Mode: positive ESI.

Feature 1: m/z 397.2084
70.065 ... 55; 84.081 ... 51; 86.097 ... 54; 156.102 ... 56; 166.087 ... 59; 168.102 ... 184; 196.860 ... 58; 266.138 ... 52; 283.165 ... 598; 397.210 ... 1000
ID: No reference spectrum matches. Candidate ion formulas, none certain: C18H29N4O6+, score 0.15. Fragments with one fitting formula: 166.087 C9H12NO2+, 156.102 C8H14NO2+, 86.097 C5H12N+, 84.081 C5H10N+, 70.065 C4H8N+. Retention 2.4 min.

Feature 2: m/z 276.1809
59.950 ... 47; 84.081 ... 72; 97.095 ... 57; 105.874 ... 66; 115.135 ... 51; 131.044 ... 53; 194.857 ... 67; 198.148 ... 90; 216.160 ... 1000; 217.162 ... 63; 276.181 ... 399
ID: Ion C13H26NO5+, likely [M+H]+ of C13H25NO5; structure open. This scan alone may not settle the call. Retention 2.3 min.
Annotated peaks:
84.081: C5H10N+ loss of C8H16O5
198.148: C11H20NO2+ loss of C2H6O3
216.160: C11H22NO3+ loss of C2H4O2
276.181: precursor

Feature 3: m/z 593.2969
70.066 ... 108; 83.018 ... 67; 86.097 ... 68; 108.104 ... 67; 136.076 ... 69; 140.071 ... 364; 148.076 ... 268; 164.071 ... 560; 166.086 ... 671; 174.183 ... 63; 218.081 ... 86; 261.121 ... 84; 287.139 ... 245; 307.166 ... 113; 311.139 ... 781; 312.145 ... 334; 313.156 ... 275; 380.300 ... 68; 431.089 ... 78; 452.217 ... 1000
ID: Ion C32H41N4O7+, likely [M+H]+ of C32H40N4O7; structure open. Likely class: Tetrapyrroles and derivatives. Retention 3.1 min.
Annotated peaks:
70.066: C4H8N+
86.097: C5H12N+
136.076: C8H10NO+
140.071: C7H10NO2+
148.076: C9H10NO+
164.071: C9H10NO2+
166.086: C9H12NO2+
218.081: C12H12NO3+
287.139: C16H19N2O3+
307.166: C16H23N2O4+
311.139: C18H19N2O3+
312.145: C15H22NO6+
313.156: C18H21N2O3+
452.217: C25H30N3O5+ loss of C7H11NO2

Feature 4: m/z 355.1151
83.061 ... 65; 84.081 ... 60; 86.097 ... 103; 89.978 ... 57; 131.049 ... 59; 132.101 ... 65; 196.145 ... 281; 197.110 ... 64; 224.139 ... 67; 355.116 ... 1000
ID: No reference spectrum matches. Formula: undetermined. Fragments with one fitting formula: 86.097 C5H12N+, 84.081 C5H10N+. Commonly read as 86.097 (leucine or isoleucine immonium), 84.081 (lysine or pipecolate immonium), though other structures fit. Retention 2.7 min.

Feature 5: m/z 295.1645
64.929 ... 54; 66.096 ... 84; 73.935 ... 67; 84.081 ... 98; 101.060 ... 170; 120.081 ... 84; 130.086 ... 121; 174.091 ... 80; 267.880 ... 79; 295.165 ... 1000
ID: Composition C15H23N2O4+; not identified further. Likely class: Carboxylic acids and derivatives. This scan alone may not settle the call. Retention 0.7 min.
Possible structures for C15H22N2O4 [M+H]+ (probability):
NCCCCC(NC(Cc1ccccc1)C(=O)O)C(=O)O: 40%
CC(O)C(C)C(N)C(=O)NC(Cc1ccccc1)C(=O)O: 5%
something else: 55%
Annotated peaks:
84.081: C5H10N+
101.060: C5H9O2+ loss of C10H14N2O2
120.081: C8H10N+ loss of C7H13NO4
130.086: C6H12NO2+ loss of C9H11NO2
174.091: C11H12NO+ loss of C4H11NO3
295.165: precursor

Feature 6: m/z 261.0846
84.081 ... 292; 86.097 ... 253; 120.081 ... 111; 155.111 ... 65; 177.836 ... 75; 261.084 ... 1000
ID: Ion formula probably C11H14N2NaO4+. Retention 2.3 min.
Possible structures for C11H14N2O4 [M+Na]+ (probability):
Gly-Tyr, NCC(=O)NC(Cc1ccc(O)cc1)C(=O)O: 27%
something else: 73%
Annotated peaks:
84.081: C5H10N+ loss of C6H4NNaO4
86.097: C5H12N+ loss of C6H2NNaO4
120.081: C8H10N+ loss of C3H4NNaO4
261.084: precursor

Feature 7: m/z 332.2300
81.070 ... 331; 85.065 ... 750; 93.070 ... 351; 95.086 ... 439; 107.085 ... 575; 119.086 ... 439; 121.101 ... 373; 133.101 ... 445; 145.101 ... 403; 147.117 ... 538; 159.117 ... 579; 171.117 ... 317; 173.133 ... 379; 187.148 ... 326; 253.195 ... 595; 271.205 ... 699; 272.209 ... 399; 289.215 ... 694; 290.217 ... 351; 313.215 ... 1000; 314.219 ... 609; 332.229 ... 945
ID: Ion C21H31O3+, likely [M+H]+ of C21H30O3; structure open. The selected precursor is its M+1 isotope peak. Retention 4.1 min.

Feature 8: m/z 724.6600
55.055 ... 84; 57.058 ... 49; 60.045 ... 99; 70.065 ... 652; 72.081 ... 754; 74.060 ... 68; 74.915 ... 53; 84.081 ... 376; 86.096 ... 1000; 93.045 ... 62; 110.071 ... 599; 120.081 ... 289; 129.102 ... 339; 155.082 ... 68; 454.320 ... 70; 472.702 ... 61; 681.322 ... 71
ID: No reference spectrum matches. Formula: undetermined. Fragments with one fitting formula: 155.082 C7H11N2O2+, 129.102 C6H13N2O+, 120.081 C8H10N+, 110.071 C5H8N3+, 93.045 C5H5N2+, 86.096 C5H12N+, 84.081 C5H10N+, 74.060 C3H8NO+, 72.081 C4H10N+, 70.065 C4H8N+, 60.045 C2H6NO+, 55.055 C4H7+. Commonly read as 120.081 (phenylalanine immonium), 110.071 (histidine immonium), 86.096 (leucine or isoleucine immonium), though other structures fit. Retention 4.6 min.

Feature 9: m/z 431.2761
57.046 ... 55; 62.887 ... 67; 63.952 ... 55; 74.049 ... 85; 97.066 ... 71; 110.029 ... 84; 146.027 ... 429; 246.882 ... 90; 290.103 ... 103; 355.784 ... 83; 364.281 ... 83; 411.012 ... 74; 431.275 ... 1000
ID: Ion formula probably C24H40NaO5+. This scan alone may not settle the call. Retention 4.4 min.

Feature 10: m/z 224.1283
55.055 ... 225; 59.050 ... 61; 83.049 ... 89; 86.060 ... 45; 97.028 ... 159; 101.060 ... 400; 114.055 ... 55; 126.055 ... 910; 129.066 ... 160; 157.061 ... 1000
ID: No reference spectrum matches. Formula: undetermined. Fragments with one fitting formula: 126.055 C6H8NO2+, 114.055 C5H8NO2+, 101.060 C5H9O2+, 97.028 C5H5O2+, 83.049 C5H7O+, 59.050 C3H7O+, 55.055 C4H7+. Retention 1.5 min.

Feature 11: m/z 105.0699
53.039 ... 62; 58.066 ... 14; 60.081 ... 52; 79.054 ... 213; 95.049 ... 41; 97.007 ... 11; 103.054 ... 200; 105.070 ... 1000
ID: Composition C8H9+; not identified further. Retention 0.8 min.

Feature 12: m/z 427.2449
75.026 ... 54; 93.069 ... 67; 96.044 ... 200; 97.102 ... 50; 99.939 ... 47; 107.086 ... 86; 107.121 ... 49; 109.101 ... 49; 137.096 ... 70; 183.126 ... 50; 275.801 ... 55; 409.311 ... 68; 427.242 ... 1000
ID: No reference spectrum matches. Formula: undetermined. Fragments with one fitting formula: 137.096 C9H13O+, 109.101 C8H13+, 107.086 C8H11+, 96.044 C5H6NO+, 93.069 C7H9+. Retention 4.5 min.

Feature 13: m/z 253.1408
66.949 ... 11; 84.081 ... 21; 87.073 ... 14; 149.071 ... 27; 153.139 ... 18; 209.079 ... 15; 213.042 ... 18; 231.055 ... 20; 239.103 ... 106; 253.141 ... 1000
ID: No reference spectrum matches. Formula: undetermined. Fragments with one fitting formula: 84.081 C5H10N+. Commonly read as 84.081 (lysine or pipecolate immonium), though other structures fit. Retention 2.7 min.

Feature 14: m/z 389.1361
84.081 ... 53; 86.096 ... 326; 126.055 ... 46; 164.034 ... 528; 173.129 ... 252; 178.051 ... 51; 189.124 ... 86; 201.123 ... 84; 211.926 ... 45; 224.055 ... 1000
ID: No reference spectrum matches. Formula: undetermined. Fragments with one fitting formula: 173.129 C8H17N2O2+, 86.096 C5H12N+, 84.081 C5H10N+. Commonly read as 86.096 (leucine or isoleucine immonium), though other structures fit. Retention 2.6 min.

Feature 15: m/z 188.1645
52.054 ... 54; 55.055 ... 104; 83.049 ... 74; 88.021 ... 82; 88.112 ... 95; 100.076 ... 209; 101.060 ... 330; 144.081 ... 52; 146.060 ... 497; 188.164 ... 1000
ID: Ion C10H22NO2+, likely [M+H]+ of C10H21NO2; structure open. Retention 1.4 min.
Annotated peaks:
55.055: C4H7+ loss of C6H15NO2
83.049: C5H7O+ loss of C5H15NO
88.112: C5H14N+ loss of C5H8O2
100.076: C5H10NO+ loss of C5H12O
101.060: C5H9O2+ loss of C5H13N
188.164: precursor

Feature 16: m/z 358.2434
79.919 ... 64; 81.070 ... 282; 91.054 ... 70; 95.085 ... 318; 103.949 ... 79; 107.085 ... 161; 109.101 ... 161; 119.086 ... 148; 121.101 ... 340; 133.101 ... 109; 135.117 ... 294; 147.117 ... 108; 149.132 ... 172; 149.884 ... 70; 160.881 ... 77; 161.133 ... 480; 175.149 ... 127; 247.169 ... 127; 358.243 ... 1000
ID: Ion formula probably C15H36NO8+. This spectrum alone may not be enough to confirm it. Retention 4.6 min.
Possible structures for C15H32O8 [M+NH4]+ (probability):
COCCOCCOCCOCCOCCOCCOCCO: 13%
OCCCOCCOCCOCCOCCOCCOCCO: 11%
CC(O)COCCOCCOCCOCCOCCOCCO: 4%
something else: 72%
Annotated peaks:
81.070: C6H9+
91.054: C7H7+
95.085: C7H11+
107.085: C8H11+
109.101: C8H13+
119.086: C9H11+
121.101: C9H13+
133.101: C10H13+
135.117: C10H15+
147.117: C11H15+
149.132: C11H17+
161.133: C12H17+ loss of C3H19NO8
358.243: precursor

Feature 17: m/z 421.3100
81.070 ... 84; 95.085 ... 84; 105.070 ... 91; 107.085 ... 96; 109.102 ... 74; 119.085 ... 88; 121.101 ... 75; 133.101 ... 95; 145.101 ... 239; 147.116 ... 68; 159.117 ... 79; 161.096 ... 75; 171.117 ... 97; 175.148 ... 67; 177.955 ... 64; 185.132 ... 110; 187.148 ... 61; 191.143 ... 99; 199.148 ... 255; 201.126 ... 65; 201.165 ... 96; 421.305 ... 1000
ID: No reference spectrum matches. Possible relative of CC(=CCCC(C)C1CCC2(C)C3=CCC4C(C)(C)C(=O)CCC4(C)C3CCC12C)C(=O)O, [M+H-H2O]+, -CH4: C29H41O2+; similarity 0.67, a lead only. Candidate ion formulas, none certain: C29H41O2+, score 0.80. If C29H41O2+: fragments: 201.165 C15H21+, 199.148 C15H19+, 191.143 C13H19O+, 187.148 C14H19+, 185.132 C14H17+, 175.148 C13H19+, 171.117 C13H15+, 161.096 C11H13O+, 159.117 C12H15+, 147.116 C11H15+, 145.101 C11H13+, 133.101 C10H13+, 121.101 C9H13+, 119.085 C9H11+, 109.102 C8H13+, 107.085 C8H11+, 105.070 C8H9+, 95.085 C7H11+, 81.070 C6H9+. Retention 4.6 min.

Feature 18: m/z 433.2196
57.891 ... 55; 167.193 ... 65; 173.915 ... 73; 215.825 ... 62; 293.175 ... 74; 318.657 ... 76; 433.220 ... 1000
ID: Ion C22H34NaO7+, likely [M+Na]+ of C22H34O7; structure open. Retention 3.7 min.

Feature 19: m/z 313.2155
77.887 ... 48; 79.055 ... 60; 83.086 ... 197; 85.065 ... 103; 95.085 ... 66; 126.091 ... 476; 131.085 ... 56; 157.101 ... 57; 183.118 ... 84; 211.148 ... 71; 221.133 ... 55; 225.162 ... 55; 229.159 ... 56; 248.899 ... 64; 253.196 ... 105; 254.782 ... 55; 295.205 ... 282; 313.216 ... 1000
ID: Ion formula probably C21H29O2+. Retention 3.3 min.
Annotated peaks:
79.055: C6H7+
83.086: C6H11+
85.065: C5H9O+
95.085: C7H11+
131.085: C10H11+ loss of C11H18O2
157.101: C12H13+ loss of C9H16O2
183.118: C14H15+ loss of C7H14O2
211.148: C16H19+ loss of C5H10O2
229.159: C16H21O+ loss of C5H8O
295.205: C21H27O+ loss of H2O
313.216: precursor

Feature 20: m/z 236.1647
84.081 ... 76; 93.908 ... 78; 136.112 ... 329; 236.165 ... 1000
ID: Ion C14H22NO2+, likely [M+H]+ of C14H21NO2; structure open. Retention 2.2 min.
Annotated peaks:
84.081: C5H10N+ loss of C9H12O2
136.112: C9H14N+ loss of C5H8O2
236.165: precursor

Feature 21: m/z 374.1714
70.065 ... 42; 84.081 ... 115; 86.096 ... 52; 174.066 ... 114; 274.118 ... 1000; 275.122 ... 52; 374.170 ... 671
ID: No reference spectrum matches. Candidate ion formulas, none certain: C19H24N3O5+, score 0.41. Fragments with one fitting formula: 86.096 C5H12N+, 84.081 C5H10N+. Retention 2.2 min.

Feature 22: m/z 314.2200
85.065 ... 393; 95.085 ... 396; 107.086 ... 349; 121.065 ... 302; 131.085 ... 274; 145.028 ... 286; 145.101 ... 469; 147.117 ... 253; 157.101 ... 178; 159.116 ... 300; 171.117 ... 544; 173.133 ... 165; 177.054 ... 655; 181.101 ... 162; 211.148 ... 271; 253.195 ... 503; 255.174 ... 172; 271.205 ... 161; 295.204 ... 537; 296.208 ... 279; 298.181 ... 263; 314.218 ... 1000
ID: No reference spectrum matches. Formula: undetermined. Fragments with one fitting formula: 173.133 C13H17+, 159.116 C12H15+, 147.117 C11H15+, 145.101 C11H13+, 131.085 C10H11+, 121.065 C8H9O+, 107.086 C8H11+, 95.085 C7H11+, 85.065 C5H9O+. Retention 3.7 min.

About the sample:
Organism: Rattus norvegicus
MS platform: Q Exactive
Run details: material: cecum; extract: 50% MeOH; method: C18 reverse phase, positive mode, Q Exactive; setting: site MI
Study: CMI - SEED - Cecum Metabolomics
MassIVE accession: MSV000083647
